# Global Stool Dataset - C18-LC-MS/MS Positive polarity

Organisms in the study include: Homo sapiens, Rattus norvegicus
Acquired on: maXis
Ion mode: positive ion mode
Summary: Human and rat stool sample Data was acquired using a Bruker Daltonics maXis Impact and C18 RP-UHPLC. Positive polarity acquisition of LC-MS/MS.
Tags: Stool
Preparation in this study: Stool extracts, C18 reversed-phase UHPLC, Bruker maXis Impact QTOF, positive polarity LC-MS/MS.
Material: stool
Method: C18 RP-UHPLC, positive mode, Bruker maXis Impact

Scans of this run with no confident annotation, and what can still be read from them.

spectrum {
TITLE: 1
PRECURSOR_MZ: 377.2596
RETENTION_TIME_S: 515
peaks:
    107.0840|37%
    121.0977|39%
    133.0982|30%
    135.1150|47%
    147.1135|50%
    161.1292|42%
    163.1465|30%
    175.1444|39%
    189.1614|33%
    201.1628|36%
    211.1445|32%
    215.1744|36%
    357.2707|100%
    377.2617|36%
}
No annotation.

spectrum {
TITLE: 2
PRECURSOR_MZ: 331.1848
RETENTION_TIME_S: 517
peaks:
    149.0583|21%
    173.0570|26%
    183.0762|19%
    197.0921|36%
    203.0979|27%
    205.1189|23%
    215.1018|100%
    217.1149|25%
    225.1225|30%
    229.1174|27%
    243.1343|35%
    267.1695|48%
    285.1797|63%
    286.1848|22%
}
Neutral losses: CH2O2 to 285.1797, CH2O2 + H2O to 267.1695. Candidate ion formulas, none certain: C15H27N2O6+ 0.56. The first would be C15H26N2O6 as [M+H]+. If C15H27N2O6+: fragments: 285.1797 C14H25N2O4+, 267.1695 C14H23N2O3+, 243.1343 C11H19N2O4+, 229.1174 C10H17N2O4+, 225.1225 C11H17N2O3+, 215.1018 C9H15N2O4+, 205.1189 C8H17N2O4+, 197.0921 C9H13N2O3+, 183.0762 C8H11N2O3+, 149.0583 C9H9O2+.

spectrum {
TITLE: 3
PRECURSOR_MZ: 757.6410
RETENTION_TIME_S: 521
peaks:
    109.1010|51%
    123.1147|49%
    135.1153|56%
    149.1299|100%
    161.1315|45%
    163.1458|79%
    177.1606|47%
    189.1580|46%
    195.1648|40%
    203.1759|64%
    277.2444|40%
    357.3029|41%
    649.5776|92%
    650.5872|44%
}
Low-mass fragments fit 109.1010 C8H13+.

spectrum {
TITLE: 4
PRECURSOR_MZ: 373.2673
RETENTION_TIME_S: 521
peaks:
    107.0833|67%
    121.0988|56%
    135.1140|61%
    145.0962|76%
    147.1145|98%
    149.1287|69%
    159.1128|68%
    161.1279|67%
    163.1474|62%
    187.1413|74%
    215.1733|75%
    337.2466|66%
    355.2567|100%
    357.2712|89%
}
Neutral losses: H2O to 355.2567, 2 H2O to 337.2466. Low-mass fragments fit 145.0962 C6H13N2O2+.

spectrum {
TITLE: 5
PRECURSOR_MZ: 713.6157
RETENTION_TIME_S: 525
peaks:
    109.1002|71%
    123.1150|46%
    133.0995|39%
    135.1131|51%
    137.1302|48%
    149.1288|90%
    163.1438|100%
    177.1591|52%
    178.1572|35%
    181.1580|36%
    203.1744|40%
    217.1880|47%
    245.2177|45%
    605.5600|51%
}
Unknown.

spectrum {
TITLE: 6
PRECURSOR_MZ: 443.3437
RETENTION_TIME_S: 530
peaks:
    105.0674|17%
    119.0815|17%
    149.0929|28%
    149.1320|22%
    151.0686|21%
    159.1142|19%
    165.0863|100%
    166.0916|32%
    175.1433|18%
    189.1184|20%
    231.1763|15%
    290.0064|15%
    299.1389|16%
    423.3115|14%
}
Low-mass fragments fit 149.1320 C11H17+.

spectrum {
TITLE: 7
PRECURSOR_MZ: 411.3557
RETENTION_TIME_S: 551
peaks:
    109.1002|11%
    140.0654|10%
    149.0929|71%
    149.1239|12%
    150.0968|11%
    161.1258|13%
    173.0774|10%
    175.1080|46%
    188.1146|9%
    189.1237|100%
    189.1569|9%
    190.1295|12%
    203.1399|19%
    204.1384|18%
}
Tentatively the lipid FA 18:1 amide of lysine (C24H46N2O3, [M+H]+). This scan alone may not settle the call. Confidence 0.68.
Peak assignments: 109.1002 = C8H13+ | 149.0929 = C5H13N2O3+ | 175.1080 = C7H15N2O3+ | 189.1237 = C8H17N2O3+ | 203.1399 = C9H19N2O3+ | 204.1384 = C13H18NO+

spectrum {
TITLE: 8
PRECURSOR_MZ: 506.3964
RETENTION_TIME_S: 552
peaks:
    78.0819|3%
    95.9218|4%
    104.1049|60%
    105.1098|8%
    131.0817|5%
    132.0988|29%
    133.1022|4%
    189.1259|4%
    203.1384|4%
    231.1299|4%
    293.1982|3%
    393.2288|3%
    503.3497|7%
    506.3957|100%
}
Ion formula probably C27H57NO5P+.

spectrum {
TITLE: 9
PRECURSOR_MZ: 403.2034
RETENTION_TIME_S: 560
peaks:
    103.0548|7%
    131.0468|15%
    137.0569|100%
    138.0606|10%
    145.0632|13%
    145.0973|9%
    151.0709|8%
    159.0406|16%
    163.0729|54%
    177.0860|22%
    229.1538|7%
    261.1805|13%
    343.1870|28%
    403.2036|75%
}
Low-mass fragments fit 103.0548 C8H7+.

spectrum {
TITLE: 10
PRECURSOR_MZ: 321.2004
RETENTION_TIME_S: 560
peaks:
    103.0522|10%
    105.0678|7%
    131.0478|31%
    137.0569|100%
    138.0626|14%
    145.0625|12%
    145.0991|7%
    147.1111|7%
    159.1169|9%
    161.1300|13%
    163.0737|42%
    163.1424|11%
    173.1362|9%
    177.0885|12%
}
Low-mass fragments fit 163.1424 C7H19N2O2+, 159.1169 C12H15+.

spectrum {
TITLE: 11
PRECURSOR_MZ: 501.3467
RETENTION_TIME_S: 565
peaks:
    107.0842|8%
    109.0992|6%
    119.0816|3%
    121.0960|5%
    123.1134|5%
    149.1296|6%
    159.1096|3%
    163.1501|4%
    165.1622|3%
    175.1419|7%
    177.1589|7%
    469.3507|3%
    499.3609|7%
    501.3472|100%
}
Low-mass fragments fit 121.0960 C4H13N2O2+.

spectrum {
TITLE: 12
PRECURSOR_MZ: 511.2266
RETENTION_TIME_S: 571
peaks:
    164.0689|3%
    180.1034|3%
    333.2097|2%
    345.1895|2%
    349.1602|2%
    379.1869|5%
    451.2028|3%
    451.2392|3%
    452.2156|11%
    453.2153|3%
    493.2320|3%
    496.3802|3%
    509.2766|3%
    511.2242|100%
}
Neutral losses: C2H4O2 to 451.2028, C5H8O4 to 379.1869.

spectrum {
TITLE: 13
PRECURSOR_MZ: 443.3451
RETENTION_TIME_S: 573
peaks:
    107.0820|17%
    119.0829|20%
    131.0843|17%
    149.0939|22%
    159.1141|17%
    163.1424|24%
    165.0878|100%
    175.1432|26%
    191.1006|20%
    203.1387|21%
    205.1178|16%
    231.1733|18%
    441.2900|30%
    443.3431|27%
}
Low-mass fragments fit 163.1424 C7H19N2O2+.

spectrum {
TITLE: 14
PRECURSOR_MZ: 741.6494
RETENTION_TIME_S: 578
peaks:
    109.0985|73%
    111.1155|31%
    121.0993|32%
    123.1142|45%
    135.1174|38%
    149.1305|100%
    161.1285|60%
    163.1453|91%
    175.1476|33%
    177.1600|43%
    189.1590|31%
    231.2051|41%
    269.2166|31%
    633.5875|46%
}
Low-mass fragments fit 135.1174 C10H15+, 111.1155 C8H15+.

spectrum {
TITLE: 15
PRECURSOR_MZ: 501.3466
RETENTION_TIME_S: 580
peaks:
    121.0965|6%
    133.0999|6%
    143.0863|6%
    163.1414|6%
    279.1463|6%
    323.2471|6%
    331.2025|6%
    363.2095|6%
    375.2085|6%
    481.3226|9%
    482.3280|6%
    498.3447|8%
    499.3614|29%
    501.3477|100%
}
Low-mass fragments fit 143.0863 C11H11+.

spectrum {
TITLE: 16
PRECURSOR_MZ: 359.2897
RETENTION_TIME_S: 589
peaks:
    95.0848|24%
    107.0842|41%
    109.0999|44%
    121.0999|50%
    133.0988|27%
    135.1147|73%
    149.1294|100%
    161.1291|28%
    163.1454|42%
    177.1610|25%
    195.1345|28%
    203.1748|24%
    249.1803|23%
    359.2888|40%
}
Ion formula probably C19H39N2O4+. This ion alone may not settle the call. Confidence 0.77.
Peak assignments: 95.0848 = C7H11+ | 107.0842 = C8H11+ | 109.0999 = C8H13+ | 121.0999 = C9H13+ | 149.1294 = C6H17N2O2+ | 161.1291 = C7H17N2O2+ | 195.1345 = C7H19N2O4+ | 203.1748 = C10H23N2O2+ | 249.1803 = C11H25N2O4+ | 359.2888 = precursor

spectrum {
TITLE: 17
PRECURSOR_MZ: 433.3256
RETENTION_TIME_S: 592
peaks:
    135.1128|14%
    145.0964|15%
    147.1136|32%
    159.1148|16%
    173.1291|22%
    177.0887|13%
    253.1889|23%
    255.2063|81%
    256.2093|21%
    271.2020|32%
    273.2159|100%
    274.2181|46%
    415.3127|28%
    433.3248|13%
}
Neutral losses: H2O to 415.3127.

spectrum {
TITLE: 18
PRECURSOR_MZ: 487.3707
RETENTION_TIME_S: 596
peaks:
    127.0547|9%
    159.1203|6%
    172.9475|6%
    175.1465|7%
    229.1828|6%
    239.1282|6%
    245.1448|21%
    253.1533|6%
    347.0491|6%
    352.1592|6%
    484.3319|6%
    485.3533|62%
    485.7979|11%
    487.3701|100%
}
Low-mass fragments fit 127.0547 C10H7+.

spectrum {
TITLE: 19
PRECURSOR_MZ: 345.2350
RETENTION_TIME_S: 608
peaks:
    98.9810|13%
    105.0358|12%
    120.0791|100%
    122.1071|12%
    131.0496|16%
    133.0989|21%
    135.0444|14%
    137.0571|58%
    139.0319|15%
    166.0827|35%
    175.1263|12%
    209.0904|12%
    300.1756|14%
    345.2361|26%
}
Neutral losses: C2H7N to 300.1756.

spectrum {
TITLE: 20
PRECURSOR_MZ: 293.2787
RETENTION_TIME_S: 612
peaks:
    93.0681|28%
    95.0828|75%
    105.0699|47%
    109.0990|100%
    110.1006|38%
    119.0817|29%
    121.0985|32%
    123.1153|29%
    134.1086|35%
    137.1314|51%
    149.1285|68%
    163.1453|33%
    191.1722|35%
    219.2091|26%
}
Not annotated.

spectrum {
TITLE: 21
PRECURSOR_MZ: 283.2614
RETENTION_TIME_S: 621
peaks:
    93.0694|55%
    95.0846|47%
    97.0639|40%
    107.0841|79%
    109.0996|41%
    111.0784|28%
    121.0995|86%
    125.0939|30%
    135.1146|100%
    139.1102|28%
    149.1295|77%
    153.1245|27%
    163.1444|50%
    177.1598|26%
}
C18H35O2+; most likely C18H34O2 as [M+H]+. No structure assigned. Much of the strong signal is not assigned to this ion.

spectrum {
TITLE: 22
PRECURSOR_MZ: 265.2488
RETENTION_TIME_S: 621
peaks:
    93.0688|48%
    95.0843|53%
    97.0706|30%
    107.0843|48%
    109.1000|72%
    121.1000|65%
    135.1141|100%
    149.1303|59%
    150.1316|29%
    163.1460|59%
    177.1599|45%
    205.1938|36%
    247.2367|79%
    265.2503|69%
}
Ion formula probably C16H34NaO+. This ion alone may not settle the call.

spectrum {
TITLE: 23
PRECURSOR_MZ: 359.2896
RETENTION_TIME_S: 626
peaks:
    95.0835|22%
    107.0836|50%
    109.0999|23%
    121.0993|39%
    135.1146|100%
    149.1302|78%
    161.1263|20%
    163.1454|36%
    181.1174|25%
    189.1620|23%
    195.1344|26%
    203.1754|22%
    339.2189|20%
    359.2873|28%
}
Not annotated.

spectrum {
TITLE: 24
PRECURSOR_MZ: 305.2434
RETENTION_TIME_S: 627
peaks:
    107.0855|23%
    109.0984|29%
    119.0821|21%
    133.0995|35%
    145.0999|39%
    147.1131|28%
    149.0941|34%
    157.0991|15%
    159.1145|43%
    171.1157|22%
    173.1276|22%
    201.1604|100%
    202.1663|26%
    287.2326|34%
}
Neutral losses: H2O to 287.2326.

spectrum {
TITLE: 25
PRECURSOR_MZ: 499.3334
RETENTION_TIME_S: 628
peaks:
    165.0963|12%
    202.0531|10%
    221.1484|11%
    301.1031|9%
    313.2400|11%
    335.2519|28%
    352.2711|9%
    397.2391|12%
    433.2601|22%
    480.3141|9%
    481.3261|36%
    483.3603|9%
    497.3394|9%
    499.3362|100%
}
Unassigned.

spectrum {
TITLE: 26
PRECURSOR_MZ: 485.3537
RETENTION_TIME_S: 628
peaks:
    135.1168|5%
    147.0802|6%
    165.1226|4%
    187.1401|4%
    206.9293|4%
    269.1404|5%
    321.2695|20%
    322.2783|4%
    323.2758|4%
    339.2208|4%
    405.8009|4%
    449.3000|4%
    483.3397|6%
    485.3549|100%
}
Low-mass fragments fit 135.1168 C10H15+.

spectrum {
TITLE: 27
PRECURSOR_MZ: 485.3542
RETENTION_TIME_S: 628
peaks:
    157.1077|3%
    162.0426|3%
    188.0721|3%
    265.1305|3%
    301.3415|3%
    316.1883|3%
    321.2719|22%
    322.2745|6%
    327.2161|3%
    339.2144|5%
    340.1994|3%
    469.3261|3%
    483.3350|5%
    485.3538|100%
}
Unknown.

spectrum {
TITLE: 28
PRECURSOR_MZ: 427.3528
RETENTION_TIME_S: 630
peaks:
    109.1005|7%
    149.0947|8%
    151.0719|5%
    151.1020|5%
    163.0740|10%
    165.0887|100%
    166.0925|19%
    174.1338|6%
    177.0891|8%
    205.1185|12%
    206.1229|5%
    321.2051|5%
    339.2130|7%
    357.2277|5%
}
Ion formula probably C29H47O2+. This scan alone may not settle the call. Much of the strong signal is not assigned to this ion.

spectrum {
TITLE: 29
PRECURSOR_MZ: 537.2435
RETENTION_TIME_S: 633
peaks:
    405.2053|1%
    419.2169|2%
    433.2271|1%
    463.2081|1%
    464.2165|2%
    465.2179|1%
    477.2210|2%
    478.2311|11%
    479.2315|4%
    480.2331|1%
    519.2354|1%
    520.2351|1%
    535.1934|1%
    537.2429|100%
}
Neutral losses: H2O to 519.2354, C2H4O2 to 477.2210.
